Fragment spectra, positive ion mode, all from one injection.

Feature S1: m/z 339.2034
86.0602 (12%) [C4H8NO+]  113.0711 (3%)  114.0551 (14%) [C5H8NO2+]  163.1231 (30%) [C10H15N2+]  167.1181 (30%) [C9H15N2O+]  191.1180 (58%) [C11H15N2O+]  208.1447 (65%) [C11H18N3O+]  209.1286 (6%) [C11H17N2O2+]  226.1553 (100%) [C11H20N3O2+]  279.1818 (7%) [C14H23N4O2+]  297.1919 (5%) [C14H25N4O3+]  321.1923 (26%) [C16H25N4O3+]  339.2031 (33%) [C16H27N4O4+ precursor]
Ion C16H27N4O4+, likely [M+H]+ of C16H26N4O4; structure open. Class: Carboxylic acids and derivatives. tR 2.0 min.

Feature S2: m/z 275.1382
77.0412 (3%)  84.0806 (2%)  86.0964 (4%) [C5H12N+]  104.0527 (14%)  116.0707 (75%) [C5H10NO2+]  120.0810 (4%) [C8H10N+]  128.0707 (9%) [C6H10NO2+]  132.0809 (13%) [C9H10N+]  160.0428 (4%)  178.0865 (10%) [C10H12NO2+]  210.9504 (8%)  228.9621 (3%)  275.1390 (100%) [C15H19N2O3+ precursor]
[M+H]+ of C15H18N2O3; best candidate, uncertain: O=C(O)C1CCCN1C(=O)C1CNc2ccccc2C1. Class: Carboxylic acids and derivatives. tR 2.0 min.
Possible structures for C15H18N2O3 [M+H]+ (probability): O=C(O)C1CCCN1C(=O)C1CNc2ccccc2C1, p=0.66; O=C(O)C1CCCN1C(=O)C1Cc2ccccc2CN1, p=0.06; something else, p=0.28

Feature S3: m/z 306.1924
79.0545 (12%) [C6H7+]  93.0700 (14%) [C7H9+]  97.0649 (11%) [C6H9O+]  114.0913 (12%) [C6H12NO+]  121.0649 (77%) [C8H9O+]  132.1021 (16%) [C6H14NO2+]  138.0914 (42%) [C8H12NO+]  156.1022 (15%) [C8H14NO2+]  174.1127 (16%) [C8H16NO3+]  228.1600 (14%) [C12H22NO3+]  234.1488 (17%) [C14H20NO2+]  252.1596 (58%) [C14H22NO3+]  270.1703 (100%) [C14H24NO4+]  288.1806 (64%) [C14H26NO5+]
Ion C14H28NO6+, likely [M+H]+ of C14H27NO6; structure open. tR 2.0 min.

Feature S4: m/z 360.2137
86.0966 (100%) [C5H12N+]  132.1021 (18%) [C6H14NO2+]  163.0754 (6%) [C10H11O2+]  183.1133 (4%)  201.1235 (51%) [C9H17N2O3+]  229.1186 (19%) [C10H17N2O4+]  247.1292 (92%) [C10H19N2O5+]  360.2173 (14%) [C16H30N3O6+ precursor]
[M+H]+ of C16H29N3O6; a weak lead is Leu-Asp-Ile, CCC(C)C(NC(=O)C(CC(=O)O)NC(=O)C(N)CC(C)C)C(=O)O or something close to it. tR 2.0 min.
Possible structures for C16H29N3O6 [M+H]+ (probability): Ile-Asp-Ile, CCC(C)C(N)C(=O)NC(CC(=O)O)C(=O)NC(C(=O)O)C(C)CC, p=0.13; Leu-Asp-Ile, CCC(C)C(NC(=O)C(CC(=O)O)NC(=O)C(N)CC(C)C)C(=O)O, p=0.08; Ile-Asp-Leu, CCC(C)C(N)C(=O)NC(CC(=O)O)C(=O)NC(CC(C)C)C(=O)O, p=0.06; Leu-Asp-Leu, CC(C)CC(N)C(=O)NC(CC(=O)O)C(=O)NC(CC(C)C)C(=O)O, p=0.06; something else, p=0.67

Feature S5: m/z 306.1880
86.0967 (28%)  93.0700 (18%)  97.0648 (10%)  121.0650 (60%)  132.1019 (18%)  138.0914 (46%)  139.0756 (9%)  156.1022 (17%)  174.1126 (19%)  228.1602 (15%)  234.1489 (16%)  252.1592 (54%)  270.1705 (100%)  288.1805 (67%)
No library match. No confident formula. Fragments with one fitting formula: 93.0700 C7H9+, 86.0967 C5H12N+. Commonly read as 86.0967 (leucine or isoleucine immonium), though other structures fit. tR 2.0 min.

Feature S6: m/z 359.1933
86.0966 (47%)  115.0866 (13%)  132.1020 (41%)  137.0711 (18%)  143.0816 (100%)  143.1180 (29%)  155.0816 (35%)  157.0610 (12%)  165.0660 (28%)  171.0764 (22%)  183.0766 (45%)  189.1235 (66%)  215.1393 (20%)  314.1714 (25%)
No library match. Candidate ion formulas, none certain: C15H27N4O6+ (score 0.61, explains 100%). The first would be C15H26N4O6 as [M+H]+. If C15H27N4O6+: assigned ions: 314.1714 C14H24N3O5+, 215.1393 C10H19N2O3+, 189.1235 C8H17N2O3+, 183.0766 C8H11N2O3+, 171.0764 C7H11N2O3+, 165.0660 C8H9N2O2+, 157.0610 C6H9N2O3+, 155.0816 C7H11N2O2+, 143.1180 C7H15N2O+, 143.0816 C6H11N2O2+, 137.0711 C7H9N2O+, 132.1020 C6H14NO2+, 115.0866 C5H11N2O+, 86.0966 C5H12N+. Losses from the precursor: CH3NO to 314.1714. tR 2.0 min.

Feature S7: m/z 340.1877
84.0447 (21%) [C4H6NO+]  84.0810 (8%) [C5H10N+]  86.0966 (81%) [C5H12N+]  98.0966 (4%) [C6H12N+]  132.1020 (73%) [C6H14NO2+]  181.0974 (100%) [C9H13N2O2+]  195.1493 (3%)  209.0924 (65%) [C10H13N2O3+]  223.0718 (5%) [C10H11N2O4+]  227.1401 (4%)  229.1554 (8%) [C11H21N2O3+]  317.0978 (4%)  317.1314 (5%)  340.1874 (12%) [C16H26N3O5+ precursor]
Ion C16H26N3O5+, likely [M+H]+ of C16H25N3O5; structure open. tR 2.1 min.
Possible structures for C16H25N3O5 [M+H]+ (probability): CC(C)CC(NC(=O)C1CCCN1C(=O)C1CCC(=O)N1)C(=O)O (in silico), p=0.08; CCC(C)C(NC(=O)C1CCCN1C(=O)C1CCC(=O)N1)C(=O)O (in silico), p=0.06; something else, p=0.86

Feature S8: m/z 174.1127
86.0966 (100%) [C5H12N+]  128.1071 (24%) [C7H14NO+]  132.1020 (31%) [C6H14NO2+]
[M+H]+ of C8H15NO3; a weak lead is N-acetyl-l-leucine, CC(=O)NC(CC(C)C)C(=O)O or something close to it. Class: Carboxylic acids and derivatives. tR 2.1 min.
Possible structures for C8H15NO3 [M+H]+ (probability): N-acetyl-l-leucine, CC(=O)NC(CC(C)C)C(=O)O, p=0.63; N-Acetyl-allo-isoleucine, CCC(C)C(NC(C)=O)C(=O)O, p=0.06; N-acetyl-d-norleucine, CCCCC(NC(C)=O)C(=O)O, p=0.06; something else, p=0.25

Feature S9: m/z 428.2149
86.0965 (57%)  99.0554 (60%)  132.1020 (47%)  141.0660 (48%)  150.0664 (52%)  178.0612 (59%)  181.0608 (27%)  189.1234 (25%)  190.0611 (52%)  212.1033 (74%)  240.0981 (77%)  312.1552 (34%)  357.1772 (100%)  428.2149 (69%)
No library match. Candidate ion formulas, none certain: C18H30N5O7+ (score 0.31, explains 100%). Fragments with one fitting formula: 99.0554 C4H7N2O+, 86.0965 C5H12N+. Commonly read as 86.0965 (leucine or isoleucine immonium), though other structures fit. tR 2.1 min.

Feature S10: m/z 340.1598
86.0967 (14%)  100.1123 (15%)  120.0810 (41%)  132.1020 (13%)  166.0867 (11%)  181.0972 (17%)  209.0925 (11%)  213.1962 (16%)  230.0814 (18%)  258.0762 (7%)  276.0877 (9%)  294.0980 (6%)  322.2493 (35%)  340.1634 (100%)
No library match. No confident formula. Fragments with one fitting formula: 120.0810 C8H10N+, 100.1123 C6H14N+, 86.0967 C5H12N+. Commonly read as 120.0810 (phenylalanine immonium), 86.0967 (leucine or isoleucine immonium), though other structures fit. tR 2.1 min.

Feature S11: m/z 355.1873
86.0965 (9%) [C5H12N+]  98.0602 (12%) [C5H8NO+]  139.0869 (13%) [C7H11N2O+]  167.0815 (13%) [C8H11N2O2+]  190.0527 (11%)  194.1176 (44%) [C11H16NO2+]  211.1442 (87%) [C11H19N2O2+]  212.1280 (41%) [C11H18NO3+]  221.1284 (10%) [C12H17N2O2+]  223.1443 (14%) [C12H19N2O2+]  309.1813 (84%) [C16H25N2O4+]  319.1660 (73%) [C17H23N2O4+]  337.1742 (12%) [C17H25N2O5+]  355.1869 (100%) [C17H27N2O6+ precursor]
Ion C17H27N2O6+, likely [M+H]+ of C17H26N2O6; structure open. tR 2.1 min.
Possible structures for C17H26N2O6 [M+H]+ (probability): CC(C)CC1C(=O)N2CCCC2C2(O)OC(C(=O)O)(C(C)C)C(=O)N12, p=0.27; something else, p=0.73

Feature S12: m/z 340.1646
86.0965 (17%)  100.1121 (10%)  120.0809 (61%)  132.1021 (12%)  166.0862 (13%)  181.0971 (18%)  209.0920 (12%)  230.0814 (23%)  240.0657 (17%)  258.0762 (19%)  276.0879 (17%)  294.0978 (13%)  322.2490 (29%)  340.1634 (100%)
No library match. No confident formula. Fragments with one fitting formula: 120.0809 C8H10N+, 100.1121 C6H14N+, 86.0965 C5H12N+. Commonly read as 120.0809 (phenylalanine immonium), though other structures fit. tR 2.1 min.

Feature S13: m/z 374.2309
84.0445 (5%) [C4H6NO+]  86.0966 (100%) [C5H12N+]  114.0914 (29%) [C6H12NO+]  130.0501 (8%) [C5H8NO3+]  132.1020 (57%) [C6H14NO2+]  198.1129 (17%) [C10H16NO3+]  215.1394 (6%) [C10H19N2O3+]  243.1341 (11%) [C11H19N2O4+]  244.1187 (11%) [C11H18NO5+]  257.1129 (7%) [C11H17N2O5+]  261.1448 (87%) [C11H21N2O5+]  328.2233 (9%) [C16H30N3O4+]  351.1232 (4%)  374.2297 (31%) [C17H32N3O6+ precursor]
Ion C17H32N3O6+, likely [M+H]+ of C17H31N3O6; structure open. tR 2.2 min.
Possible structures for C17H31N3O6 [M+H]+ (probability): CC(C)CC(N)C(=O)NC(CCC(=O)NC(CC(C)C)C(=O)O)C(=O)O (in silico), p=0.09; CCC(C)C(N)C(=O)NC(CCC(=O)NC(CC(C)C)C(=O)O)C(=O)O (in silico), p=0.03; something else, p=0.88

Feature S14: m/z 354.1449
130.0652 (63%) [C9H8N+]  150.0552 (100%) [C8H8NO2+]  152.0708 (78%) [C8H10NO2+]  163.0867 (37%) [C9H11N2O+]  207.0769 (20%) [C10H11N2O3+]  225.0876 (66%) [C10H13N2O4+]  249.1025 (27%) [C16H13N2O+]  267.1131 (23%) [C16H15N2O2+]  275.1181 (51%) [C18H15N2O+]  281.1291 (71%) [C17H17N2O2+]  292.1443 (31%) [C18H18N3O+]  293.1287 (38%) [C18H17N2O2+]  310.1545 (43%) [C18H20N3O2+]  354.1461 (49%) [C19H20N3O4+ precursor]
Ion C19H20N3O4+, likely [M+H]+ of C19H19N3O4; structure open. tR 2.2 min.
Possible structures for C19H19N3O4 [M+H]+ (probability): Cc1ncc(CO)c(C2NC(C(=O)O)Cc3c2[nH]c2ccccc32)c1O, p=0.46; Cc1ncc(CO)c(C=NC(Cc2c[nH]c3ccccc23)C(=O)O)c1O, p=0.09; O=C(O)C1=CC(=CC=NC(Cc2c[nH]c3ccccc23)C(=O)O)CCN1, p=0.03; something else, p=0.42

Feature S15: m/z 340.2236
84.0810 (24%) [C5H10N+]  86.0966 (43%) [C5H12N+]  98.0966 (24%) [C6H12N+]  120.0809 (100%) [C8H10N+]  166.0866 (23%) [C9H12NO2+]  167.1545 (87%) [C10H19N2+]  187.1079 (19%) [C8H15N2O3+]  195.1494 (49%) [C11H19N2O+]  223.1446 (60%) [C12H19N2O2+]  230.0816 (37%)  243.1706 (33%) [C12H23N2O3+]  258.0761 (18%)  276.0868 (21%)  340.2231 (40%) [C17H30N3O4+ precursor]
Ion C17H30N3O4+, likely [M+H]+ of C17H29N3O4; structure open. tR 2.2 min.

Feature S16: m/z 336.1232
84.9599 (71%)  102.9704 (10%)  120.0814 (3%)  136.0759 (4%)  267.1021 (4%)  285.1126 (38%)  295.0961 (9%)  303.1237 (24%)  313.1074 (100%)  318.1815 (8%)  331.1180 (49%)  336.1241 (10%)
Probably not a sample metabolite as such: calcium adduct ion, CaC14H22N3O4+. tR 2.2 min.

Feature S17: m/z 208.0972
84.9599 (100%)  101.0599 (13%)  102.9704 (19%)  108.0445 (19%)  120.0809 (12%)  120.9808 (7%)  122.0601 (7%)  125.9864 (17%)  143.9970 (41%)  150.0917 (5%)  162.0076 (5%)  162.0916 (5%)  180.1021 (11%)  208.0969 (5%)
Probably not a sample metabolite as such: calcium adduct ion, CaC5H18N3O3+. tR 2.2 min.

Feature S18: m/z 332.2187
88.0759 (100%) [C4H10NO+]  95.0856 (16%) [C7H11+]  109.1015 (5%) [C8H13+]  112.1123 (11%) [C7H14N+]  130.1228 (44%) [C7H16NO+]  137.0964 (12%) [C9H13O+]  149.0598 (19%) [C9H9O2+]  154.1229 (35%) [C9H16NO+]  171.1494 (35%) [C9H19N2O+]  172.1334 (26%) [C9H18NO2+]  173.1285 (15%) [C8H17N2O2+]  189.1602 (9%) [C9H21N2O2+]  245.1508 (7%) [C11H21N2O4+]  314.2087 (11%) [C15H28N3O4+]
Ion formula probably C15H30N3O5+. tR 2.2 min.

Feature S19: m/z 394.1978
86.0966 (20%) [C5H12N+]  120.0809 (100%) [C8H10N+]  132.1021 (13%) [C6H14NO2+]  201.1234 (32%) [C9H17N2O3+]  229.1185 (3%)  247.1293 (53%) [C10H19N2O5+]  263.1028 (16%) [C13H15N2O4+]  281.1149 (3%)  394.1982 (12%) [C19H28N3O6+ precursor]
Ion C19H28N3O6+, likely [M+H]+ of C19H27N3O6; structure open. Class: Polypeptides. tR 2.3 min.
Possible structures for C19H27N3O6 [M+H]+ (probability): Phe-Asp-Ile, CCC(C)C(NC(=O)C(CC(=O)O)NC(=O)C(N)Cc1ccccc1)C(=O)O, p=0.19; Phe-Asp-Leu, CC(C)CC(NC(=O)C(CC(=O)O)NC(=O)C(N)Cc1ccccc1)C(=O)O, p=0.13; something else, p=0.68

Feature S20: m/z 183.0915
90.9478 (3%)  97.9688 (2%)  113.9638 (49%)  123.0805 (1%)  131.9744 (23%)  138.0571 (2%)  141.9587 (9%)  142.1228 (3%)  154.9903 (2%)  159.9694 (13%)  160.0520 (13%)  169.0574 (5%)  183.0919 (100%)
Ion formula probably C12H11N2+. The call may need more than this one scan. tR 2.3 min.

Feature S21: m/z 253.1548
91.9059 (2%)  120.0809 (74%) [C8H10N+ phenylalanine immonium]  162.0917 (41%) [C10H12NO+]  166.0865 (50%) [C9H12NO2+ from *NC(Cc1ccccc1)C(=O)O]  190.0869 (7%) [C11H12NO2+]  208.0972 (23%) [C11H14NO3+]  253.1531 (100%) [C13H21N2O3+ precursor]
Likely Phe-C4:0, CCCC(=O)NC(Cc1ccccc1)C(=O)O (C13H17NO3, [M+NH4]+). tR 2.3 min.
Possible structures for C13H17NO3 [M+NH4]+ (probability): Phe-C4:0, CCCC(=O)NC(Cc1ccccc1)C(=O)O, p=0.76; something else, p=0.24

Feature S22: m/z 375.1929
84.0809 (60%) [C5H10N+]  86.0966 (16%) [C5H12N+]  130.0865 (13%) [C6H12NO2+]  168.0809 (12%) [C12H10N+]  186.0918 (17%) [C12H12NO+]  188.0704 (14%) [C11H10NO2+]  224.1437 (22%) [C16H18N+]  252.1387 (31%) [C17H18NO+]  285.1603 (11%) [C17H21N2O2+]  297.1605 (24%) [C18H21N2O2+]  312.1595 (30%) [C19H22NO3+]  315.1704 (100%) [C18H23N2O3+]  339.1718 (23%) [C20H23N2O3+]  375.1936 (32%) [C20H27N2O5+ precursor]
Ion C20H27N2O5+, likely [M+H]+ of C20H26N2O5; structure open. tR 2.3 min.

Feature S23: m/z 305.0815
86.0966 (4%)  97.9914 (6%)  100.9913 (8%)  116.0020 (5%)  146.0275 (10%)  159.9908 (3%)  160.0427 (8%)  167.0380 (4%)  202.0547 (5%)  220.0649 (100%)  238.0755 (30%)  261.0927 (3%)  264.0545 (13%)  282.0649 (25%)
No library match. No confident formula. tR 2.3 min.

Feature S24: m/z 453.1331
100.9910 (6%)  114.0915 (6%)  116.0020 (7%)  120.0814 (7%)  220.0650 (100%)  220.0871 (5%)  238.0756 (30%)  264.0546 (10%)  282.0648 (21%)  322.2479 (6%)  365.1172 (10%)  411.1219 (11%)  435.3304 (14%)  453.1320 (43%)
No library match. No confident formula. Losses from the precursor: C2H2O to 411.1219. Fragments with one fitting formula: 120.0814 C8H10N+. tR 2.3 min.

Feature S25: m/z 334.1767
86.0966 (81%) [C5H12N+]  91.0543 (15%) [C7H7+]  118.0652 (92%) [C8H8N+]  132.0809 (100%) [C9H10N+]  132.1019 (37%) [C6H14NO2+]  175.0867 (97%) [C10H11N2O+]  203.0816 (69%) [C11H11N2O2+]  212.1073 (13%) [C14H14NO+]  224.1067 (13%) [C15H14NO+]  228.1022 (24%) [C14H14NO2+]  242.1179 (15%) [C15H16NO2+]  258.1126 (11%) [C15H16NO3+]  270.1123 (28%) [C16H16NO3+]  288.1248 (18%) [C16H18NO4+]
Ion C17H24N3O4+, likely [M+H]+ of C17H23N3O4; structure open. Class: Carboxylic acids and derivatives. tR 2.4 min.

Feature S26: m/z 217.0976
100.0394 (100%) [C4H6NO2+ from *C(=O)CNC(C)=O]  118.0652 (44%) [C8H8N+ from *c1c[nH]c2ccccc12]  130.0654 (24%) [C9H8N+ indolylmethyl (quinolinium)]  157.0762 (40%) [C10H9N2+]  158.0603 (29%) [C10H8NO+ from *CC(=O)c1c[nH]c2ccccc12]  171.0917 (7%) [C11H11N2+]  175.0867 (70%) [C10H11N2O+]  199.0871 (6%) [C12H11N2O+]  217.1001 (7%)
Likely N-Acetyl-beta-oxotryptamine, CC(=O)NCC(=O)c1c[nH]c2ccccc12 (C12H12N2O2, [M+H]+). Class: Indoles and derivatives. tR 2.4 min.
Possible structures for C12H12N2O2 [M+H]+ (probability): N-Acetyl-beta-oxotryptamine, CC(=O)NCC(=O)c1c[nH]c2ccccc12, p=0.71; N-[(1S)-1-(1H-indol-3-yl)-2-oxoethyl]acetamide, CC(=O)NC(C=O)c1c[nH]c2ccccc12, p=0.04; something else, p=0.25

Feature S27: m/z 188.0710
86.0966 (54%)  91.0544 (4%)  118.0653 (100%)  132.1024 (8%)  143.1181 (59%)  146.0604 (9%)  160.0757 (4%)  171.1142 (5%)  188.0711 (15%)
Composition C11H10NO2+; not identified further. tR 2.4 min.

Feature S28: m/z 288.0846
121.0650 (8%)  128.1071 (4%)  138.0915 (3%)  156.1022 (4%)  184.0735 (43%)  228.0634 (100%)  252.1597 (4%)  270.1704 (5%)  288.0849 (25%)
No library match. Candidate ion formulas, none certain: C8H19NO8P+ (score 0.30, explains 84%); C13H15NNaO5+ (score 0.11, explains 87%). Losses from the precursor: C2H4O2 to 228.0634. tR 2.5 min.

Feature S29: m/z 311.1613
104.9922 (11%)  118.0652 (100%) [C8H8N+]  120.0810 (24%) [C8H10N+]  136.0760 (12%) [C8H10NO+]  160.0762 (6%) [C10H10NO+]  164.0704 (40%) [C9H10NO2+]  188.0708 (39%)  206.0816 (68%) [C11H12NO3+]  208.0072 (11%)  293.0249 (6%)
Ion formula probably C15H23N2O5+. tR 2.5 min.

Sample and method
Organism: Bacillus subtilis
Acquired on: Q Exactive
Project: Bacillus-Fungus interaction IV
Tags: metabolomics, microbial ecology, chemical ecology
